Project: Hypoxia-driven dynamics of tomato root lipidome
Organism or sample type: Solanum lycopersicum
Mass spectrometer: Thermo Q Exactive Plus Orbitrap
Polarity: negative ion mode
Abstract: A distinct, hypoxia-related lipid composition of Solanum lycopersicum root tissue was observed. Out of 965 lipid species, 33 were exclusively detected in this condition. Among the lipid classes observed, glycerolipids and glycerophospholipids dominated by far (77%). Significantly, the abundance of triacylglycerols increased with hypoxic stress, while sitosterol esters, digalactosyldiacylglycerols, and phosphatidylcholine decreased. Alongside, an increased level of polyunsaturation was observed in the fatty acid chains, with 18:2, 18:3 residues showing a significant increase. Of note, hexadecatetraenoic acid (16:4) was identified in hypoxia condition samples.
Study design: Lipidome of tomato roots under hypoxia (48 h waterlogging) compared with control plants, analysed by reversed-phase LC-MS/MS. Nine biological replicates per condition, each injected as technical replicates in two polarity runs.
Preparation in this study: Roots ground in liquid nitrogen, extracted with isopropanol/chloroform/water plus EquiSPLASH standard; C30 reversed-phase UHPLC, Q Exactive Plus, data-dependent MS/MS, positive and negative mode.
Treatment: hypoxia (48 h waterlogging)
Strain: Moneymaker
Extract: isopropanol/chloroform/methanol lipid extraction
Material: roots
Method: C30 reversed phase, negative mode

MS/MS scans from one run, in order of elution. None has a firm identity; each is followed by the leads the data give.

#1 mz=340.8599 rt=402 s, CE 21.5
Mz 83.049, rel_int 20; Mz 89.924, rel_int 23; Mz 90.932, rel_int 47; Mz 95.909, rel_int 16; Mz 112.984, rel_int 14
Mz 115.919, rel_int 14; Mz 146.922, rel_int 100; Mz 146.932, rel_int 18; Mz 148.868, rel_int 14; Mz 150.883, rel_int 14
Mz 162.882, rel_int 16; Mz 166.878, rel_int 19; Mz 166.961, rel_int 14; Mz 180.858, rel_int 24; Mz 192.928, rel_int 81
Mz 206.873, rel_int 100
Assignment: Likely inorganic or metal-containing ion. The spectrum may be mixed.

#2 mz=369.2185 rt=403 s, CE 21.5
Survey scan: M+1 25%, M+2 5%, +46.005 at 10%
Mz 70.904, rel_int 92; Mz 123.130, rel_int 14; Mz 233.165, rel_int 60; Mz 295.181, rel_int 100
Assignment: Best ion formula, uncertain: C22H29N2O3-.
Peak formulas, by exact mass: 233.165 = C14H21N2O-; 295.181 = C19H23N2O- loss of C3H6O2

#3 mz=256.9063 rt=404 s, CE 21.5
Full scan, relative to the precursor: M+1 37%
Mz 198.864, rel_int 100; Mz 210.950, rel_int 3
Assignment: Likely inorganic or metal-containing ion. This scan alone may not settle the call.

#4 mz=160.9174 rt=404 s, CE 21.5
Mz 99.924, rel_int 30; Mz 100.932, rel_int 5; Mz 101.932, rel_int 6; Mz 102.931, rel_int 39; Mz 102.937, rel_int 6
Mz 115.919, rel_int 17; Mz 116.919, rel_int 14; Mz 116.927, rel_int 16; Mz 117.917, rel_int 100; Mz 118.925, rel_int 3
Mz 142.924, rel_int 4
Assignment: Likely inorganic or metal-containing ion. The spectrum may be mixed.

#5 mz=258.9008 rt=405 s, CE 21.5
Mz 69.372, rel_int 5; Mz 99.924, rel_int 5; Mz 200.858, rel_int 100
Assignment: Likely inorganic or metal-containing ion. This scan alone may not settle the call.

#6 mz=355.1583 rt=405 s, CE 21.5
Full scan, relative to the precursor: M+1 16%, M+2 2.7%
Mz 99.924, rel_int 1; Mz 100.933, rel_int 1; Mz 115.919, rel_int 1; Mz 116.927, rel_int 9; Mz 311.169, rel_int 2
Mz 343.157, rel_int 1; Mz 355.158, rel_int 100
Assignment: Reads as iron adduct ion (FeC17H31O4-).

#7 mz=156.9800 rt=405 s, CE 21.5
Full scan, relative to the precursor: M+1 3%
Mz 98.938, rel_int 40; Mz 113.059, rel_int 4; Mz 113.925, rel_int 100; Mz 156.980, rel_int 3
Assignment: Likely inorganic or metal-containing ion.

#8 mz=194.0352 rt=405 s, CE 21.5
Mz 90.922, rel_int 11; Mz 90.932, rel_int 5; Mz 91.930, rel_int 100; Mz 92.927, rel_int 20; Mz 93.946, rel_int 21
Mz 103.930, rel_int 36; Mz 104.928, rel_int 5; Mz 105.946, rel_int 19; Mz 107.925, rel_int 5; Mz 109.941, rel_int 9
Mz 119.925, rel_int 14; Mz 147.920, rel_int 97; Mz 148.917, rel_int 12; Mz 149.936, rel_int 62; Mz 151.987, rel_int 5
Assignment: Likely inorganic or metal-containing ion. The spectrum may be mixed.

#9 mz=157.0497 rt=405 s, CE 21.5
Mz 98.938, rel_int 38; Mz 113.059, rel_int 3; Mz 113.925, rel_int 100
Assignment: Likely inorganic or metal-containing ion. The spectrum may be mixed.

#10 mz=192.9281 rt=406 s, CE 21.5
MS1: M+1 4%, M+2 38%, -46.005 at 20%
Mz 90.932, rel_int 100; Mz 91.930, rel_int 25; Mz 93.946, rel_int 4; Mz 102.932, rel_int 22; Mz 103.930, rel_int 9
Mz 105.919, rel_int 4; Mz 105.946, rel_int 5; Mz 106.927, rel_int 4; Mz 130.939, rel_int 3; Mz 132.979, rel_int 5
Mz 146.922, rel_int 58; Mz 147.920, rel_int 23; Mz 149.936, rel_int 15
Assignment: Likely inorganic or metal-containing ion.

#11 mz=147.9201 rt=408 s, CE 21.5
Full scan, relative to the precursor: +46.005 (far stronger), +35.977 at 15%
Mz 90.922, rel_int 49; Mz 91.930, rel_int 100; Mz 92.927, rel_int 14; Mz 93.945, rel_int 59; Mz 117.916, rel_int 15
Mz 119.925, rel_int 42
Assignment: Likely inorganic or metal-containing ion.

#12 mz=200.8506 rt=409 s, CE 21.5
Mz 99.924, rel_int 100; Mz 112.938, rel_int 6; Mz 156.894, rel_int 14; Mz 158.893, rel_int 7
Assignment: Likely inorganic or metal-containing ion. This scan alone may not settle the call. The spectrum may be mixed.

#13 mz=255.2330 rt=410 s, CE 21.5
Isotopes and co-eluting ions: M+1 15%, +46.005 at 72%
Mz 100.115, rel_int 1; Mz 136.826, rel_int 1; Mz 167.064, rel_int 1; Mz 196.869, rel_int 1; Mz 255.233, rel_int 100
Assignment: Best ion formula, uncertain: C16H31O2-.

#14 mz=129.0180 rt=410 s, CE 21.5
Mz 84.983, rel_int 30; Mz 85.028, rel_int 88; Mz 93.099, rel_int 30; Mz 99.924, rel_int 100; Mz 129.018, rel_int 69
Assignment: Likely inorganic or metal-containing ion. This scan alone may not settle the call. The spectrum may be mixed.

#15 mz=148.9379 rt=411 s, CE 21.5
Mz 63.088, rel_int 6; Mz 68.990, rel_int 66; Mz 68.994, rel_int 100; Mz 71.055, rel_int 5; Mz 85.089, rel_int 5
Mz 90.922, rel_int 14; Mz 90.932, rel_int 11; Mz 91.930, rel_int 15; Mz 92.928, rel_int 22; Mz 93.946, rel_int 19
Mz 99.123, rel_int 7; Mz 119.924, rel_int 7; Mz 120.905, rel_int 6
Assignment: Likely inorganic or metal-containing ion. This scan alone may not settle the call. The spectrum may be mixed.

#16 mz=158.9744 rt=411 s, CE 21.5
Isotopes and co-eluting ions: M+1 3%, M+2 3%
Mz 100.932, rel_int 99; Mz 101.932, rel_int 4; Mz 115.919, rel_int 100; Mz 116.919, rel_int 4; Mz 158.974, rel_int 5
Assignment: Likely inorganic or metal-containing ion.
